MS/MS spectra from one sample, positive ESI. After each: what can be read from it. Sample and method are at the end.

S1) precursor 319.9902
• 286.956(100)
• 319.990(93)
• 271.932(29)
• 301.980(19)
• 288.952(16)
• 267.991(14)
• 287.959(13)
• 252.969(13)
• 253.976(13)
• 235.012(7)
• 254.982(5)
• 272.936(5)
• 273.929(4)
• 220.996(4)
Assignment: Reads as inorganic or metal-containing ion. tR 497 s.

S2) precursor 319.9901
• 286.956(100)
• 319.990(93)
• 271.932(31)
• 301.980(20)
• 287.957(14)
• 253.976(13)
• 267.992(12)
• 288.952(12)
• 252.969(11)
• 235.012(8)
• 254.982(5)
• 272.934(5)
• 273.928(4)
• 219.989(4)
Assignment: Reads as inorganic or metal-containing ion. tR 498 s.

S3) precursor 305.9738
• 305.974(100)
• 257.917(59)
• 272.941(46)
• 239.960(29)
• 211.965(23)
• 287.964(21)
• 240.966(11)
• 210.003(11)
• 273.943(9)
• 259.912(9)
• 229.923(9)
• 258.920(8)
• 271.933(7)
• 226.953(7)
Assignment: Reads as inorganic or metal-containing ion. tR 499 s.

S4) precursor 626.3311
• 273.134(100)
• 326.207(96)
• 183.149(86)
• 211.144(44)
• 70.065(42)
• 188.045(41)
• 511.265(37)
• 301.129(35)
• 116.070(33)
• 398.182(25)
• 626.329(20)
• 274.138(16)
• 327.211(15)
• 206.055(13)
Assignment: Likely formula C31H43N7O7 ([M+H]+, ion C31H44N7O7+). tR 499 s.
Peak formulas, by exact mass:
626.329: C31H44N7O7+ (precursor)
511.265: C26H35N6O5+ (C5H9NO2 lost)
398.182: C20H24N5O4+
326.207: C16H28N3O4+
211.144: C11H19N2O2+
206.055: C7H6N6O2+•
188.045: C9H6N3O2+
116.070: C5H10NO2+
70.065: C4H8N+

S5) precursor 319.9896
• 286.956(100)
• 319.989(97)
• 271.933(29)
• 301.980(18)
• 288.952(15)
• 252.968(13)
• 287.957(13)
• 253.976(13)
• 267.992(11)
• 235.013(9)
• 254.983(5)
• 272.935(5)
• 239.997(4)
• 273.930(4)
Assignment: Reads as inorganic or metal-containing ion. tR 500 s.

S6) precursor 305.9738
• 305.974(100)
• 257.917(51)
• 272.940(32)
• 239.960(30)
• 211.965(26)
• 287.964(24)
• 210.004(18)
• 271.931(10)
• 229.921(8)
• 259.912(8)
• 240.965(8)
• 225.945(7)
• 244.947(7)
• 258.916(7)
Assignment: Reads as inorganic or metal-containing ion. tR 502 s.

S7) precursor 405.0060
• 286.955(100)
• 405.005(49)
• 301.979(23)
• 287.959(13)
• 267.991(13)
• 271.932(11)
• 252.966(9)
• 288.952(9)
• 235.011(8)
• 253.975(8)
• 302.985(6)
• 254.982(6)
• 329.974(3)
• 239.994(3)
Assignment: Reads as inorganic or metal-containing ion. tR 505 s.

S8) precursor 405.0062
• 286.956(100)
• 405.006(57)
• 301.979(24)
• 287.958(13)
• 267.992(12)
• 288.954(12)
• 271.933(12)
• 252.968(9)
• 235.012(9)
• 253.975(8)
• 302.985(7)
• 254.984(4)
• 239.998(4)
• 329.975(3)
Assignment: Reads as inorganic or metal-containing ion. tR 507 s.

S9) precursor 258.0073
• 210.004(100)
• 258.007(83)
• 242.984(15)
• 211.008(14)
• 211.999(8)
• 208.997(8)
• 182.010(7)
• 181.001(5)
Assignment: Best ion formula, uncertain: C10H12NOS3+. tR 511 s.
Chance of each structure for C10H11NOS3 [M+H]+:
CSc1cc(O)c(SC)c2sc(C)nc12 (in silico), p=13%
not listed, p=87%
Peak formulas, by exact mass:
258.007: C10H12NOS3+ (precursor)
242.984: C9H9NOS3+•
210.004: C9H8NOS2+ (CH4S lost)
182.010: C8H8NS2+ (C2H4OS lost)

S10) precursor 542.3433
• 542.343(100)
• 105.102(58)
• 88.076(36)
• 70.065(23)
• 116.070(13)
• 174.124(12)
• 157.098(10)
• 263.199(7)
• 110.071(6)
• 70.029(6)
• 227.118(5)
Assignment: Low-mass fragments fit 174.124 C7H16N3O2+, 116.070 C5H10NO2+, 110.071 C5H8N3+, 105.102 C4H13N2O+, 88.076 C4H10NO+, 70.065 C4H8N+, 70.029 C3H4NO+. Often a marker: 70.065 (proline immonium); isomers are possible. Ranked ion formulas (unconfirmed): C27H48N3O8+, score 0.45. tR 511 s.

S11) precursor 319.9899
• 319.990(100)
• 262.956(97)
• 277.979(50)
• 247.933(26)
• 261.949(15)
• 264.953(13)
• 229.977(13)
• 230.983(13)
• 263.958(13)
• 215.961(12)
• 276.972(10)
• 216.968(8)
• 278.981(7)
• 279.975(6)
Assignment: Reads as inorganic or metal-containing ion. tR 512 s.

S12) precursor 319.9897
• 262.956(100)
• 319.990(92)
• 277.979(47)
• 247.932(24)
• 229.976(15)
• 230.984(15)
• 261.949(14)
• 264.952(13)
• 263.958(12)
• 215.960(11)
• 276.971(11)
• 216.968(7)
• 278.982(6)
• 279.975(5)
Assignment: Reads as inorganic or metal-containing ion. tR 515 s.

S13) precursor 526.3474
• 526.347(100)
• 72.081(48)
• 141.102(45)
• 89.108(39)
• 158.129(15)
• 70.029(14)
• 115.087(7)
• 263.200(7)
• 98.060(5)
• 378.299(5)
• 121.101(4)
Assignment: Ranked ion formulas (unconfirmed): C27H48N3O7+, score 0.56. If right, neutral C27H47N3O7, [M+H]+. Under C27H48N3O7+: peaks explained: 378.299 C23H40NO3+, 263.200 C17H27O2+, 158.129 C7H16N3O+, 141.102 C7H13N2O+, 121.101 C9H13+, 115.087 C5H11N2O+, 98.060 C5H8NO+, 89.108 C4H13N2+, 72.081 C4H10N+, 70.029 C3H4NO+. tR 519 s.

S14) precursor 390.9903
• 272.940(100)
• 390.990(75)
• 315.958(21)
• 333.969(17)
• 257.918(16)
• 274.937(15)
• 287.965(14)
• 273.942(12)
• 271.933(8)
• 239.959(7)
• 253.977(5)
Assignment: Reads as inorganic or metal-containing ion. tR 519 s.

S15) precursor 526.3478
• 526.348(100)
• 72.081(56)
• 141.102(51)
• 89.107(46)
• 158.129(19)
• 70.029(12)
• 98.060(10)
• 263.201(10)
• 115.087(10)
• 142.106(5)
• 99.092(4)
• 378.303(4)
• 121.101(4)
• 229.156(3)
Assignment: Best ion formula, uncertain: C27H48N3O7+. This ion alone may not settle the call. tR 522 s.
Peak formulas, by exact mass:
526.348: C27H48N3O7+ (precursor)
263.201: C17H27O2+
229.156: C11H21N2O3+
158.129: C7H16N3O+
141.102: C7H13N2O+
121.101: C9H13+
115.087: C5H11N2O+
99.092: C5H11N2+
98.060: C5H8NO+
89.107: C4H13N2+
72.081: C4H10N+
70.029: C3H4NO+

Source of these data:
Organism: Burkholderia
MS platform: impact
Preparation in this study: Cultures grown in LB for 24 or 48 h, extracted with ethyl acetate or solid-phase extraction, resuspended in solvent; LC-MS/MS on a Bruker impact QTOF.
Run details: strain: Burkholderia cenocepacia J2315; extract: solid-phase extraction; time: 48 h; medium: LB
Dataset: Burkholderia trimethoprim LB
Keywords: Burkholderia, Trimethoprim
